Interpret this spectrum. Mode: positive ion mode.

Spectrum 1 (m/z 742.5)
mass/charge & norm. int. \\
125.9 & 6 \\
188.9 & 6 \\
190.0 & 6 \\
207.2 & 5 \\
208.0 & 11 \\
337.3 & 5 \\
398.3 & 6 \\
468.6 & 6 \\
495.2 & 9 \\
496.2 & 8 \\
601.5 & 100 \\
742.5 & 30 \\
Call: Ion formula probably C41H77NO8P+. Observed at 35.6 min.

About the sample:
Organism: Mus musculus
Instrument: LTQ Orbitrap Velos
Preparation in this study: Reverse-phase LC on LTQ Orbitrap Velos, HCD fragmentation, positive mode; mouse liver lipid extract and diacylglycerol standards.
Material: liver
Method: positive mode HCD, inclusion list long gradient
Title: MetaboLights MTBLS462 - GNPS Lipid Data Analyzer: Novel lipid species and identification of regio-isomeric lipid species (HCD characterization and regioisomer detection)
Accession: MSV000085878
